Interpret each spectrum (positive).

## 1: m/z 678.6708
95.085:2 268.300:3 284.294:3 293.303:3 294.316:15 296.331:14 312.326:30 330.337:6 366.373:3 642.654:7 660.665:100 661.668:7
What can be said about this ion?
A weak lead: Cer 44:1;O2, C44H87NO3, [M+H]+. Confidence 0.64. RT 66.1 min.
Assigned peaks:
  294.316 C20H40N+
  296.331 C20H42N+
  312.326 C20H42NO+
  330.337 C20H44NO2+
  642.654 C44H84NO+ (loss of 2 H2O)
  660.665 C44H86NO2+ (loss of H2O)

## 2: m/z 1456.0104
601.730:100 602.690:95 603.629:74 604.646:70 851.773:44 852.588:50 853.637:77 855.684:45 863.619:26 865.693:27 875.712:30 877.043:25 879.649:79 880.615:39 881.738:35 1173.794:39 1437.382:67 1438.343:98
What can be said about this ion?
Best ion formula, uncertain: C81H149O17P2+. This ion alone may not settle the call. Much of the strong signal is not assigned to this ion. RT 66.2 min.

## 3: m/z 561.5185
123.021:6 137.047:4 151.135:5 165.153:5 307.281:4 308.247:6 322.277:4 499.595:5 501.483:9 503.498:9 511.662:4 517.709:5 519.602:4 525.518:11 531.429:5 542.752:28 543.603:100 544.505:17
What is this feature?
Best ion formula, uncertain: C35H70NaO3+. This ion alone may not settle the call. RT 66.8 min.

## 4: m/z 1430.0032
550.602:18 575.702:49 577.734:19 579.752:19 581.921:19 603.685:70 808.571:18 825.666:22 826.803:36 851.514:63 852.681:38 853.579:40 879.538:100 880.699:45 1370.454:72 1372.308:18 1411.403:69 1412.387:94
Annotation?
Best ion formula, uncertain: C79H147O17P2+. This ion alone may not settle the call. Much of the strong signal is not assigned to this ion. RT 66.9 min.

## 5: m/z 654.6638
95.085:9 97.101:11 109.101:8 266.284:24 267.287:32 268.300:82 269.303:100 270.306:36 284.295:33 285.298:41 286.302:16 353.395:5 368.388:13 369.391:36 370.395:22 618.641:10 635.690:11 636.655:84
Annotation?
Best ion formula, uncertain: C42H86NO3+. What was isolated is the M+2 isotope of that ion. RT 66.2 min.

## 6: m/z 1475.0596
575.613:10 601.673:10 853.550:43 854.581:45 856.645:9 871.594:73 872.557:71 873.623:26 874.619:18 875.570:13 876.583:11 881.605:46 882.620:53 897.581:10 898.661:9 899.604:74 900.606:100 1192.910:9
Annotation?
Best ion formula, uncertain: C81H154NO17P2+. Much of the strong signal is not assigned to this ion. RT 66.8 min.

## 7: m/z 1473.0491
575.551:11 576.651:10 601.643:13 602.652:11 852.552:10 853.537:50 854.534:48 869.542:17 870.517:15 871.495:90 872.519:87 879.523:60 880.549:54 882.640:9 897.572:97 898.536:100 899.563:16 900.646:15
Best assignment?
Best ion formula, uncertain: C81H152NO17P2+. A better scan would help confirm this. Much of the strong signal is not assigned to this ion. RT 66.1 min.

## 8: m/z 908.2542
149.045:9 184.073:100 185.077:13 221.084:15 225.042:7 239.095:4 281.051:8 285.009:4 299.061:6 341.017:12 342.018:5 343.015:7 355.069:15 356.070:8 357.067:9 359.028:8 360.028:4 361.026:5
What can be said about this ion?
Reads as siloxane background ion. A better scan would help confirm this. Confidence 0.93. RT 66.5 min.

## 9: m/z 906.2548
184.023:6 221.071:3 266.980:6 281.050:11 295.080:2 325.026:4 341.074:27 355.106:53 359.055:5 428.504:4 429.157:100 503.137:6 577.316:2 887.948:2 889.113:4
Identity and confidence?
Reads as siloxane background ion. A better scan would help confirm this. Confidence 0.93. RT 66.5 min.

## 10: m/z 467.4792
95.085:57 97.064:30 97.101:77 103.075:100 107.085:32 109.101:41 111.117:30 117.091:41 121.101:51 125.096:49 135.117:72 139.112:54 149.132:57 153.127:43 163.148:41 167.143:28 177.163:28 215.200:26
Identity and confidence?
C31H63O2+; most likely C31H62O2 as [M+H]+. No structure assigned. Likely class: Fatty Acyls. Confidence 0.76. RT 66.8 min.
Assigned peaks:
  95.085 C7H11+
  97.064 C6H9O+
  97.101 C7H13+
  103.075 C5H11O2+
  107.085 C8H11+
  109.101 C8H13+
  111.117 C8H15+
  117.091 C6H13O2+
  121.101 C9H13+
  125.096 C8H13O+
  135.117 C10H15+
  139.112 C9H15O+
  149.132 C11H17+
  153.127 C10H17O+
  163.148 C12H19+
  167.143 C11H19O+
  177.163 C13H21+
  215.200 C13H27O2+
Possible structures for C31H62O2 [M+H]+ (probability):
  12% Methyl triacontanoate, CCCCCCCCCCCCCCCCCCCCCCCCCCCCCC(=O)OC
  88% not listed

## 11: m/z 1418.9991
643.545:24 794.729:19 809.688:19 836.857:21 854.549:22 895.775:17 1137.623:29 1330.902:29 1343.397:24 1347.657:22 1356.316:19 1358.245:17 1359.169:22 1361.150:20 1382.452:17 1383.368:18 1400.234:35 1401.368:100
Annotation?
Best ion formula, uncertain: C77H146NO17P2+. A better scan would help confirm this. Much of the strong signal is not assigned to this ion. RT 66.2 min.

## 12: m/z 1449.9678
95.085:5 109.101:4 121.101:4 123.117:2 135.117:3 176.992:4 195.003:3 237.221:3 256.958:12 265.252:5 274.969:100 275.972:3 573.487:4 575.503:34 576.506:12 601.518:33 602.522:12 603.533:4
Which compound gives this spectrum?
Best ion formula, uncertain: C79H144NaO17P2+. Confidence 0.64. RT 65.9 min.
Assigned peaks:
  95.085 C7H11+
  176.992 C3H7NaO5P+
  256.958 C3H8NaO8P2+
  265.252 C18H33O+
  274.969 C3H10NaO9P2+

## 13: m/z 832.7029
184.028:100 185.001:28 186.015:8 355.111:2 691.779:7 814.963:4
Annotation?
Best ion formula, uncertain: C48H97NO7P+. What was isolated is the M+2 isotope of that ion. Confidence 0.61. RT 66.7 min.

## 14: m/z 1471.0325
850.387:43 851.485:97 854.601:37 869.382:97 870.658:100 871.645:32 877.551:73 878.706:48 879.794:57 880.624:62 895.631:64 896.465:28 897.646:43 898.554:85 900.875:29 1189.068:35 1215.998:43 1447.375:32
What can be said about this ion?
Best ion formula, uncertain: C81H150NO17P2+. A better scan would help confirm this. Much of the strong signal is not assigned to this ion. RT 66.0 min.

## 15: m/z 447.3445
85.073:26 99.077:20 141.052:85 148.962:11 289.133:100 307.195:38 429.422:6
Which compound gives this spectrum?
Best ion formula, uncertain: C28H47O4+. A better scan would help confirm this. Much of the strong signal is not assigned to this ion. RT 66.4 min.

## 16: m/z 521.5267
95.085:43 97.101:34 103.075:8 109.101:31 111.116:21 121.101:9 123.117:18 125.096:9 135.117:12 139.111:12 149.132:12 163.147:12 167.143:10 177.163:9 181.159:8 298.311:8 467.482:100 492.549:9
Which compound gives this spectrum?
Best ion formula, uncertain: C35H69O2+. This ion alone may not settle the call. Confidence 0.50. RT 66.7 min.
Assigned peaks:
  95.085 C7H11+
  97.101 C7H13+
  103.075 C5H11O2+
  109.101 C8H13+
  111.116 C8H15+
  121.101 C9H13+
  123.117 C9H15+
  125.096 C8H13O+
  135.117 C10H15+
  139.111 C9H15O+
  149.132 C11H17+
  163.147 C12H19+
  167.143 C11H19O+
  177.163 C13H21+
  181.159 C12H21O+
  467.482 C31H63O2+ (loss of C4H6)

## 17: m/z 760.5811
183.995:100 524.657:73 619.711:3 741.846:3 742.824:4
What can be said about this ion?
Likely the lipid PC 34:1 (C42H82NO8P, [M+H]+). Confidence 0.73. RT 66.2 min.

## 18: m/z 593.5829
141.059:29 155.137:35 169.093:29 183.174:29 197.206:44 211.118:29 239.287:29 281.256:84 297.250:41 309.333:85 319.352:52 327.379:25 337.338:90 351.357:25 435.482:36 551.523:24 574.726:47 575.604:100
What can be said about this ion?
Best ion formula, uncertain: C39H77O3+. A better scan would help confirm this. RT 66.9 min.

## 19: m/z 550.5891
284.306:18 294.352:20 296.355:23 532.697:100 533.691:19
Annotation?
Reads as inorganic or metal-containing ion. Confidence 0.80. RT 66.3 min.

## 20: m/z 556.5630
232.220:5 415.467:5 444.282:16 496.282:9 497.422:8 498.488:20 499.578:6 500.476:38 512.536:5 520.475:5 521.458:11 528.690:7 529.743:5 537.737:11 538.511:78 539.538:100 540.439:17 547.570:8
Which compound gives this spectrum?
Best ion formula, uncertain: C35H74NO3+. RT 66.8 min.

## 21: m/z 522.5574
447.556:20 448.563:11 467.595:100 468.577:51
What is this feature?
Reads as inorganic or metal-containing ion. A better scan would help confirm this. Confidence 0.57. RT 66.7 min.

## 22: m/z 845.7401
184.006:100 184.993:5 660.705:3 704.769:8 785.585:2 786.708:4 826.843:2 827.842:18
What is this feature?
Best ion formula, uncertain: C49H102N2O6P+. A better scan would help confirm this. RT 66.4 min.

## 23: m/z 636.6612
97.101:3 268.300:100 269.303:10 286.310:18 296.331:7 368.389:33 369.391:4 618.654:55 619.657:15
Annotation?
[M+H]+ of C42H85NO2; a weak lead is N-[(2S,3R)-3-hydroxyoctadecan-2-yl]tetracosanamide, CCCCCCCCCCCCCCCCCCCCCCCC(=O)NC(C)C(O)CCCCCCCCCCCCCCC or something close to it. Confidence 0.52. RT 66.9 min.
Assigned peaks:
  268.300 C18H38N+
  286.310 C18H40NO+
  296.331 C20H42N+
  368.389 C24H50NO+
  618.654 C42H84NO+ (loss of H2O)
Possible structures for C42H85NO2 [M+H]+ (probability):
  52% N-[(2S,3R)-3-hydroxyoctadecan-2-yl]tetracosanamide, CCCCCCCCCCCCCCCCCCCCCCCC(=O)NC(C)C(O)CCCCCCCCCCCCCCC
  5% N-(1-hydroxyoctadecan-2-yl)tetracosanamide, CCCCCCCCCCCCCCCCCCCCCCCC(=O)NC(CO)CCCCCCCCCCCCCCCC
  43% not listed

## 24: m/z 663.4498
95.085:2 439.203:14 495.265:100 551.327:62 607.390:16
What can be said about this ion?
[M+H]+ of C42H63O4P; probably Tris(2,4-di-tert-butylphenyl)phosphate, CC(C)(C)c1ccc(OP(=O)(Oc2ccc(C(C)(C)C)cc2C(C)(C)C)Oc2ccc(C(C)(C)C)cc2C(C)(C)C)c(C(C)(C)C)c1 or a near isomer. Likely class: Organic phosphoric acids and derivatives. Confidence 0.75. RT 66.7 min.
Assigned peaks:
  439.203 C26H32O4P+
  495.265 C30H40O4P+
  551.327 C34H48O4P+
  607.390 C38H56O4P+ (loss of C4H8)
Possible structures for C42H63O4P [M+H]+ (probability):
  40% Tris(2,4-di-tert-butylphenyl)phosphate, CC(C)(C)c1ccc(OP(=O)(Oc2ccc(C(C)(C)C)cc2C(C)(C)C)Oc2ccc(C(C)(C)C)cc2C(C)(C)C)c(C(C)(C)C)c1
  4% tris(3,5-ditert-butylphenyl) phosphate, CC(C)(C)c1cc(OP(=O)(Oc2cc(C(C)(C)C)cc(C(C)(C)C)c2)Oc2cc(C(C)(C)C)cc(C(C)(C)C)c2)cc(C(C)(C)C)c1
  56% not listed

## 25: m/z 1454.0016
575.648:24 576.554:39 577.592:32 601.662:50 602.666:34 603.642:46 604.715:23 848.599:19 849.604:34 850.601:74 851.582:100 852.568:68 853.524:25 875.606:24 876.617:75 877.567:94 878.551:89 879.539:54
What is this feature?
Best ion formula, uncertain: C81H147O17P2+. This ion alone may not settle the call. Much of the strong signal is not assigned to this ion. RT 66.1 min.

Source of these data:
Sample origin: Homo sapiens
MS platform: LTQ Orbitrap Velos
Material: Calu-3 2B4 cells
Method: lipidomics, positive mode
Time: 12 hours
Treatment: icMERS-CoV infection
Title: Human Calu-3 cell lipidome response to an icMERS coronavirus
